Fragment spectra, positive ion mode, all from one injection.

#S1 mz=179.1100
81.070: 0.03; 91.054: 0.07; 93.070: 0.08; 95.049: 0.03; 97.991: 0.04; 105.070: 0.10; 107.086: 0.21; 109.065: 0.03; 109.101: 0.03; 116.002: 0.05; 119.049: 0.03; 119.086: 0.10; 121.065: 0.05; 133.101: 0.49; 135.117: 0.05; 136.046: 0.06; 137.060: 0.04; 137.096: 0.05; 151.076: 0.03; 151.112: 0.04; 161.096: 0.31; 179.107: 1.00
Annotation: Formula: undetermined. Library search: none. Observed at 4.9 min.

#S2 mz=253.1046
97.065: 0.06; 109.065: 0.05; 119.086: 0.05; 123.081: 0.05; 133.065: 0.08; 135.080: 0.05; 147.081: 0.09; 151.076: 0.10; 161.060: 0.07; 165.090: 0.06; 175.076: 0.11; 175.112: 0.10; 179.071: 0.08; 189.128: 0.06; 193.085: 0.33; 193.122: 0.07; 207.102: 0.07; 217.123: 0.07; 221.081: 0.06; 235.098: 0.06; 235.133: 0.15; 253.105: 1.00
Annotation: Ion C11H18NaO5+, likely [M+Na]+ of C11H18O5; structure open. Observed at 5.0 min.
Peak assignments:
  m/z 97.065 C6H9O+
  m/z 109.065 C7H9O+
  m/z 119.086 C9H11+
  m/z 123.081 C8H11O+
  m/z 133.065 C9H9O+
  m/z 135.080 C9H11O+
  m/z 147.081 C10H11O+
  m/z 151.076 C9H11O2+
  m/z 161.060 C10H9O2+ (CH9NaO3 lost)
  m/z 165.090 C10H13O2+ (CH5NaO3 lost)
  m/z 175.076 C11H11O2+ (H7NaO3 lost)
  m/z 179.071 C10H11O3+ (CH7NaO2 lost)
  m/z 193.085 C9H14NaO3+ (C2H4O2 lost)
  m/z 253.105 precursor

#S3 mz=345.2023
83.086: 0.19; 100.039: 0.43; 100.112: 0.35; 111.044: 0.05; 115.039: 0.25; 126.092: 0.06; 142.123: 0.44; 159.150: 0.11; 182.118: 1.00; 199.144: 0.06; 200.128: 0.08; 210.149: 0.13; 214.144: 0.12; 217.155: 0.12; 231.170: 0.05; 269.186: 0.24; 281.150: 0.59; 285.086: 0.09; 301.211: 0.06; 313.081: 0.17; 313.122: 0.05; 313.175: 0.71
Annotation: Tentatively COC(=O)CCC(=O)NCCCCCCNC(=O)CCC(=O)OC (C16H28N2O6, [M+H]+). Observed at 4.8 min.
Structure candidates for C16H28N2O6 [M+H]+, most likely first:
  COC(=O)CCC(=O)NCCCCCCNC(=O)CCC(=O)OC, p=0.68
  something else, p=0.32
Peak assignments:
  m/z 83.086 C6H11+
  m/z 100.039 C4H6NO2+
  m/z 100.112 C6H14N+
  m/z 111.044 C6H7O2+
  m/z 115.039 C5H7O3+
  m/z 126.092 C7H12NO+
  m/z 142.123 C8H16NO+
  m/z 159.150 C8H19N2O+
  m/z 182.118 C10H16NO2+
  m/z 199.144 C10H19N2O2+
  m/z 200.128 C10H18NO3+
  m/z 210.149 C12H20NO2+
  m/z 214.144 C11H20NO3+
  m/z 217.155 C10H21N2O3+
  m/z 231.170 C11H23N2O3+
  m/z 269.186 C14H25N2O3+ (C2H4O3 lost)
  m/z 281.150 C14H21N2O4+ (C2H8O2 lost)
  m/z 301.211 C15H29N2O4+ (CO2 lost)
  m/z 313.175 C15H25N2O5+ (CH4O lost)

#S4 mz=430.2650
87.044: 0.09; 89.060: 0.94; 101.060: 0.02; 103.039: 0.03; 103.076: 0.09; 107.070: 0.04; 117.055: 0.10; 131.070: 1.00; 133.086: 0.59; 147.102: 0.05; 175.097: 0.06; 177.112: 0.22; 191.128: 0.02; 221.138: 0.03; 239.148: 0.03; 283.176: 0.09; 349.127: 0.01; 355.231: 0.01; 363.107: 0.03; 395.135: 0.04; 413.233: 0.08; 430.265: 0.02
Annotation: Tentatively CCOC(=O)COCCOCCOCCOCCOCCOCCOCCO (C18H36O10, [M+NH4]+). Likely class: Carboxylic acids and derivatives. Observed at 4.9 min.
Structure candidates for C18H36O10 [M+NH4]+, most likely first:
  CCOC(=O)COCCOCCOCCOCCOCCOCCOCCO, p=0.61
  OCCOCCOCCOC=COCCOCCOCCOCCOCCO, p=0.06
  COC(=O)CCOCCOCCOCCOCCOCCOCCOCCO, p=0.04
  something else, p=0.29
Peak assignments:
  m/z 87.044 C4H7O2+
  m/z 89.060 C4H9O2+
  m/z 103.076 C5H11O2+
  m/z 117.055 C5H9O3+
  m/z 131.070 C6H11O3+
  m/z 133.086 C6H13O3+
  m/z 147.102 C7H15O3+
  m/z 175.097 C8H15O4+
  m/z 177.112 C8H17O4+
  m/z 283.176 C12H27O7+
  m/z 430.265 precursor

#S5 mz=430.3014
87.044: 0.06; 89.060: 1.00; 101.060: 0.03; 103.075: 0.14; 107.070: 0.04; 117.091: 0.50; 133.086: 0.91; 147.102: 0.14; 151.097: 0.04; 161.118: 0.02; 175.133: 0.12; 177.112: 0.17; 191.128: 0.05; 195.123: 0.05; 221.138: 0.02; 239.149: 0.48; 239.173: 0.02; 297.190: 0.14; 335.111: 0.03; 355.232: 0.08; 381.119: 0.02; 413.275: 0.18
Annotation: Ion C19H44NO9+, likely [M+NH4]+ of C19H40O9; structure open. Likely class: Organooxygen compounds. Observed at 4.9 min.
Peak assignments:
  m/z 87.044 C4H7O2+
  m/z 89.060 C4H9O2+
  m/z 103.075 C5H11O2+
  m/z 117.091 C6H13O2+
  m/z 133.086 C6H13O3+
  m/z 147.102 C7H15O3+
  m/z 175.133 C9H19O3+
  m/z 177.112 C8H17O4+
  m/z 191.128 C9H19O4+
  m/z 195.123 C8H19O5+
  m/z 239.149 C10H23O6+
  m/z 297.190 C13H29O7+
  m/z 355.232 C16H35O8+ (C3H9NO lost)
  m/z 413.275 C19H41O9+ (NH3 lost)

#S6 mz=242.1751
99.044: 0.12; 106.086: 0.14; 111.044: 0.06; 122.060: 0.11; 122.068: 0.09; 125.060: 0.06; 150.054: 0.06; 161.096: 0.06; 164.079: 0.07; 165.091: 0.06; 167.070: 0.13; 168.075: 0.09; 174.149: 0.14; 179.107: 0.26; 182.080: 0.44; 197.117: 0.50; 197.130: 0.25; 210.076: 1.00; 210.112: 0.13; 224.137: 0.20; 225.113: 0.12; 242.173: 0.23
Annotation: Best ion formula, uncertain: C13H24NO3+. The call may need more than this one scan. Much of the strong signal is not assigned to this ion. Observed at 4.9 min.

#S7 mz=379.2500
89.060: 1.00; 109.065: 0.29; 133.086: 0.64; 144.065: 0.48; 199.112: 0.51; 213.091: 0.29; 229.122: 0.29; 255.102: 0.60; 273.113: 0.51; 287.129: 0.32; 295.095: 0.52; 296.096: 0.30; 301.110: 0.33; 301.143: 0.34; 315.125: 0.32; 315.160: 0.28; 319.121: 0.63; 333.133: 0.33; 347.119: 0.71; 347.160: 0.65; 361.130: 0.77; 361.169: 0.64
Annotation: Low-mass fragments fit 144.065 C6H10NO3+, 133.086 C6H13O3+, 109.065 C7H9O+, 89.060 C4H9O2+. Formula: undetermined. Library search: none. Observed at 5.0 min.

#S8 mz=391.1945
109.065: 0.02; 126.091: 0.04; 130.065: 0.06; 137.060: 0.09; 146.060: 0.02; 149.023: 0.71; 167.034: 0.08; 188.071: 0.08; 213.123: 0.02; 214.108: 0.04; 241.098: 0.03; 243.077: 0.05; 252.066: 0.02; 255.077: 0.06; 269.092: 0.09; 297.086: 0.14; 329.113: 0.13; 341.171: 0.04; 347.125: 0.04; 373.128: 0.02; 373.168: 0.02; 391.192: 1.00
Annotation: Low-mass fragments fit 130.065 C9H8N+, 126.091 C7H12NO+. Formula: undetermined. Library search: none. Observed at 4.6 min.

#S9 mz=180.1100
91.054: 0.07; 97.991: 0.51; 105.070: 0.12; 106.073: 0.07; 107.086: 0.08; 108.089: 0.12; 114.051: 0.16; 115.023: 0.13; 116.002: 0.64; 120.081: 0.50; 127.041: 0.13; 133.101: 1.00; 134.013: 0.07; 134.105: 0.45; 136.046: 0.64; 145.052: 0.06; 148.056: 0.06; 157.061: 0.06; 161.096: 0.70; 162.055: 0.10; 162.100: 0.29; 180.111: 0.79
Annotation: Formula: undetermined. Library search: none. Observed at 4.9 min.

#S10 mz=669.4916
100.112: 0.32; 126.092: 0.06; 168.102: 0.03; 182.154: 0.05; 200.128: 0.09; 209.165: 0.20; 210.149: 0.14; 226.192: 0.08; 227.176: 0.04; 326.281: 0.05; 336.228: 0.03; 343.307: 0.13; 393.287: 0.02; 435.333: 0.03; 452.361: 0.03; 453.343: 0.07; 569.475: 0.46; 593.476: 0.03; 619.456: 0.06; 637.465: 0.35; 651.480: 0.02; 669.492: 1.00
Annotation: Neutral losses: CH4O to 637.465. Low-mass fragments fit 168.102 C9H14NO2+, 126.092 C7H12NO+, 100.112 C6H14N+. Formula: undetermined. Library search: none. Observed at 4.7 min.

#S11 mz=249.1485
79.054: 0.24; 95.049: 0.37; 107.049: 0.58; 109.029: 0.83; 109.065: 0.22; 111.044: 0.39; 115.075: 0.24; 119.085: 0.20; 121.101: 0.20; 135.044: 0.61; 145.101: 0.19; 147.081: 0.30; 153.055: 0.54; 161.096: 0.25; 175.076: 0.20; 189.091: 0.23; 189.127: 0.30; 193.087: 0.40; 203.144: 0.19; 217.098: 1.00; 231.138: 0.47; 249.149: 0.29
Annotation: The ion is C15H21O3+. May be an in-source fragment. Observed at 4.8 min.
Peak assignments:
  m/z 79.054 C6H7+
  m/z 95.049 C6H7O+
  m/z 107.049 C7H7O+
  m/z 109.029 C6H5O2+
  m/z 109.065 C7H9O+
  m/z 111.044 C6H7O2+
  m/z 115.075 C6H11O2+
  m/z 119.085 C9H11+
  m/z 121.101 C9H13+
  m/z 135.044 C8H7O2+
  m/z 145.101 C11H13+
  m/z 147.081 C10H11O+
  m/z 153.055 C8H9O3+ (C7H12 lost)
  m/z 161.096 C11H13O+ (C4H8O2 lost)
  m/z 175.076 C11H11O2+ (C4H10O lost)
  m/z 189.091 C12H13O2+ (C3H8O lost)
  m/z 189.127 C13H17O+ (C2H4O2 lost)
  m/z 193.087 C11H13O3+ (C4H8 lost)
  m/z 203.144 C14H19O+ (CH2O2 lost)
  m/z 231.138 C15H19O2+ (H2O lost)
  m/z 249.149 precursor

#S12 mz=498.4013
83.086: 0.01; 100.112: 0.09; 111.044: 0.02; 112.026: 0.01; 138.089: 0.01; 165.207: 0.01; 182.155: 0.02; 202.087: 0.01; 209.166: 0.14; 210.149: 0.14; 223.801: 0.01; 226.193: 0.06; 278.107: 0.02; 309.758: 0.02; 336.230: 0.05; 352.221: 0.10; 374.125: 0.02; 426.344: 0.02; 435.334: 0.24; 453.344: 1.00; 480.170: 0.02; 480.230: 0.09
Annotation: Best ion formula, uncertain: C25H56NO8+. The call may need more than this one scan. Observed at 4.7 min.
Structure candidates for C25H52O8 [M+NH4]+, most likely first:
  CCCCCCCCCCCOCCOCCOCCOCCOCCOCCOCCO, p=0.35
  something else, p=0.65
Peak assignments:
  m/z 210.149 C12H20NO2+
  m/z 435.334 C23H47O7+ (C2H9NO lost)
  m/z 453.344 C23H49O8+ (C2H7N lost)

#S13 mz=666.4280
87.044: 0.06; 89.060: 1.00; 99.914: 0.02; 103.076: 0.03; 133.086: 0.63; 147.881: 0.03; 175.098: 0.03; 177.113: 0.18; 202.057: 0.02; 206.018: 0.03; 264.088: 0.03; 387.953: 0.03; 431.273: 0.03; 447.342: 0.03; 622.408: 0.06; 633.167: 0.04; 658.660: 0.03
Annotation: Ion C29H64NO15+, likely [M+NH4]+ of C29H60O15; structure open. Likely class: Organooxygen compounds. Observed at 5.0 min.
Structure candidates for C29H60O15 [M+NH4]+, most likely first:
  COCCOCCOCCOCCOCCOCCOCCOCCOCCOCCOCCOCCOCCOCCO, p=0.16
  OCCOCCOCCOCCOCCOCCOCCCOCCOCCOCCOCCOCCOCCOCCO (in silico), p=0.06
  something else, p=0.78
Peak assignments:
  m/z 87.044 C4H7O2+
  m/z 89.060 C4H9O2+
  m/z 133.086 C6H13O3+
  m/z 177.113 C8H17O4+

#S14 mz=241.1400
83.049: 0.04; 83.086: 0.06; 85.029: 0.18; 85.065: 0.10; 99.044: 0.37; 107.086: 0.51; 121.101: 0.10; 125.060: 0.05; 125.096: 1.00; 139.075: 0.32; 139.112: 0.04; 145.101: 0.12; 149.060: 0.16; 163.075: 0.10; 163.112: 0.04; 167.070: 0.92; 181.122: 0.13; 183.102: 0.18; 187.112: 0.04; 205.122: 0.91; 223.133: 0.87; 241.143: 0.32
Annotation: Low-mass fragments fit 85.065 C5H9O+, 83.086 C6H11+. Formula: undetermined. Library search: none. Observed at 4.6 min.

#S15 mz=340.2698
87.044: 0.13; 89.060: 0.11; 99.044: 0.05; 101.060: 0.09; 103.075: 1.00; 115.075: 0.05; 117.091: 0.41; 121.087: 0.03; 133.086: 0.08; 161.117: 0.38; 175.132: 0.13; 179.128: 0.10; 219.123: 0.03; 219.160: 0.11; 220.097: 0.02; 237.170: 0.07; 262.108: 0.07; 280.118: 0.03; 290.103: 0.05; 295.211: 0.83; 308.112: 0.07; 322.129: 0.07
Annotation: Best ion formula, uncertain: C16H38NO6+. Observed at 4.8 min.
Peak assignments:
  m/z 87.044 C4H7O2+
  m/z 89.060 C4H9O2+
  m/z 99.044 C5H7O2+
  m/z 101.060 C5H9O2+
  m/z 103.075 C5H11O2+
  m/z 115.075 C6H11O2+
  m/z 117.091 C6H13O2+
  m/z 133.086 C6H13O3+
  m/z 161.117 C8H17O3+
  m/z 175.132 C9H19O3+
  m/z 179.128 C8H19O4+
  m/z 237.170 C11H25O5+
  m/z 295.211 C14H31O6+ (C2H7N lost)

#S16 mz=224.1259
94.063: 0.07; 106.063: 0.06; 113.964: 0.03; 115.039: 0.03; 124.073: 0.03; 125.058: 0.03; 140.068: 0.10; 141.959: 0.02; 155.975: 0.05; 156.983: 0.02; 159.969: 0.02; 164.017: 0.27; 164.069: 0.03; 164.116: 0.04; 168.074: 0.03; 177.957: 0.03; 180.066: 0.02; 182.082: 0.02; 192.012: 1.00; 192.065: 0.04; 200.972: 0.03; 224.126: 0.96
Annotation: Likely inorganic or metal-containing ion. This scan alone may not settle the call. Observed at 5.0 min.

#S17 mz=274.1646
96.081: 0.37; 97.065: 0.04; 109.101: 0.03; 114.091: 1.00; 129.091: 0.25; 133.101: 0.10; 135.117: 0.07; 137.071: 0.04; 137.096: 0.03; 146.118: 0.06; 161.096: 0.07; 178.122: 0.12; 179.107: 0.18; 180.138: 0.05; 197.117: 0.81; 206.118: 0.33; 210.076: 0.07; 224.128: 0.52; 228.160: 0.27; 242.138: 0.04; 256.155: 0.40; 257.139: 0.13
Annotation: Tentatively 6-[(6-methoxy-6-oxohexyl)amino]-6-oxohexanoic acid, COC(=O)CCCCCNC(=O)CCCCC(=O)O (C13H23NO5, [M+H]+). Likely class: Fatty Acyls. Observed at 4.9 min.
Structure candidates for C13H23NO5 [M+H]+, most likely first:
  6-[(6-methoxy-6-oxohexyl)amino]-6-oxohexanoic acid, COC(=O)CCCCCNC(=O)CCCCC(=O)O, p=0.64
  something else, p=0.36
Peak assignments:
  m/z 96.081 C6H10N+
  m/z 97.065 C6H9O+
  m/z 114.091 C6H12NO+
  m/z 129.091 C7H13O2+
  m/z 133.101 C10H13+
  m/z 135.117 C10H15+
  m/z 146.118 C7H16NO2+
  m/z 161.096 C11H13O+
  m/z 178.122 C11H16NO+ (C2H8O4 lost)
  m/z 179.107 C11H15O2+ (C2H9NO3 lost)
  m/z 180.138 C11H18NO+ (C2H6O4 lost)
  m/z 197.117 C11H17O3+ (C2H7NO2 lost)
  m/z 206.118 C12H16NO2+ (CH8O3 lost)
  m/z 224.128 C12H18NO3+ (CH6O2 lost)
  m/z 228.160 C12H22NO3+ (CH2O2 lost)
  m/z 256.155 C13H22NO4+ (H2O lost)
  m/z 257.139 C13H21O5+ (NH3 lost)

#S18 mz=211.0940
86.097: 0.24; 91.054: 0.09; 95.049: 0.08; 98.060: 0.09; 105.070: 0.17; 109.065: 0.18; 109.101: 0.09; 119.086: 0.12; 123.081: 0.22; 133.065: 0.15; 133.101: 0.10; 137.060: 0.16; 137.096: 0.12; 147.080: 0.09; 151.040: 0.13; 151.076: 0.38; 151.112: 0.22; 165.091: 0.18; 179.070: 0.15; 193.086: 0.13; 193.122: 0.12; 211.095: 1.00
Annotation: Low-mass fragments fit 109.101 C8H13+. Formula: undetermined. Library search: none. Observed at 4.6 min.

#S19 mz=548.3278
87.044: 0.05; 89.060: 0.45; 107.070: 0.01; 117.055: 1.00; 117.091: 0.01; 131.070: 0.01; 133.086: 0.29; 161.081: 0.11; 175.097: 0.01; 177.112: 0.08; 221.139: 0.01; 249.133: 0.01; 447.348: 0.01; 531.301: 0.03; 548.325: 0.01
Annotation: [M+NH4]+ of C23H46O13, probably COC(=O)COCCOCCOCCOCCOCCOCCOCCOCCOCCOCCO. Likely class: Carboxylic acids and derivatives. Observed at 4.9 min.
Structure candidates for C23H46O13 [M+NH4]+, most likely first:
  COC(=O)COCCOCCOCCOCCOCCOCCOCCOCCOCCOCCO, p=0.73
  O=C(O)CCOCCOCCOCCOCCOCCOCCOCCOCCOCCOCCO, p=0.04
  something else, p=0.23
Peak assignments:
  m/z 87.044 C4H7O2+
  m/z 89.060 C4H9O2+ from *CCOCCO
  m/z 117.055 C5H9O3+
  m/z 133.086 C6H13O3+ from *CCOCCOCCO
  m/z 161.081 C7H13O4+
  m/z 177.112 C8H17O4+ from *CCOCCOCCOCCO
  m/z 548.325 precursor

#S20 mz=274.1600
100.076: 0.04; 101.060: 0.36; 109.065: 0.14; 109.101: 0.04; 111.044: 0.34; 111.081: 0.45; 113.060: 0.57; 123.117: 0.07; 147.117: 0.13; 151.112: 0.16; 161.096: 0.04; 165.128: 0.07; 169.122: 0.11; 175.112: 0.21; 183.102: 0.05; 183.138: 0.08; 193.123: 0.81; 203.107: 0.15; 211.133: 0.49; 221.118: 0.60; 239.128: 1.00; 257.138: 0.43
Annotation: Low-mass fragments fit 169.122 C10H17O2+, 165.128 C11H17O+, 123.117 C9H15+, 113.060 C6H9O2+, 111.081 C7H11O+, 111.044 C6H7O2+, 109.065 C7H9O+, 101.060 C5H9O2+. Formula: undetermined. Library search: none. Observed at 5.0 min.

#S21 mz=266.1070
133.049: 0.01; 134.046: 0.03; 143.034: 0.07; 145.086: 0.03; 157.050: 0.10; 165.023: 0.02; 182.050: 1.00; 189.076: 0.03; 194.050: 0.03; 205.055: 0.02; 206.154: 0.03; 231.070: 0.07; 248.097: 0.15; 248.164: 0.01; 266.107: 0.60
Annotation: [M+H]+ of C11H15N5OS, probably CSc1nc(NCC=C(C)CO)c2[nH]cnc2n1. Likely class: Imidazopyrimidines. Observed at 4.7 min.
Structure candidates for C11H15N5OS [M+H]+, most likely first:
  CSc1nc(NCC=C(C)CO)c2[nH]cnc2n1, p=0.79
  something else, p=0.21
Peak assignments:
  m/z 182.050 C6H8N5S+ from *Nc1nc(SC)nc2nc[nH]c12
  m/z 231.070 C11H11N4S+ (H2O + NH3 lost)
  m/z 248.097 C11H14N5S+ (H2O lost)
  m/z 266.107 precursor

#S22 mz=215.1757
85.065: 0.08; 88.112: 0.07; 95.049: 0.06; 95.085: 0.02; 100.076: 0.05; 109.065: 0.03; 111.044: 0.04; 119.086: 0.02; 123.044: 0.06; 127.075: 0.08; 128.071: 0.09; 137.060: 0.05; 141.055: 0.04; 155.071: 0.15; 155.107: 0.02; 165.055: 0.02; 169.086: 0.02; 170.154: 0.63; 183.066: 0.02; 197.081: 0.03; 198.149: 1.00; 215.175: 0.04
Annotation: Tentatively N'-pentylhexanediamide, CCCCCNC(=O)CCCCC(N)=O or a related isomer (C11H22N2O2, [M+H]+). Observed at 4.8 min.
Structure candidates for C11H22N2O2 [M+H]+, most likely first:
  N'-pentylhexanediamide, CCCCCNC(=O)CCCCC(N)=O, p=0.22
  N'-(3-methylbutyl)hexanediamide, CC(C)CCNC(=O)CCCCC(N)=O, p=0.03
  something else, p=0.75
Peak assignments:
  m/z 85.065 C5H9O+
  m/z 88.112 C5H14N+
  m/z 95.049 C6H7O+
  m/z 100.076 C5H10NO+
  m/z 127.075 C7H11O2+ (C4H12N2 lost)
  m/z 128.071 C6H10NO2+ (C5H13N lost)
  m/z 170.154 C10H20NO+ (CH3NO lost)
  m/z 198.149 C11H20NO2+ (NH3 lost)
  m/z 215.175 precursor

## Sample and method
Species: Pseudo-nitzschia delicatissima
Mass spectrometer: Q-Exactive
Material: culture dissolved organic matter
Extract: unfiltered
Study: Pseudonitzschia Metabolomes
Repository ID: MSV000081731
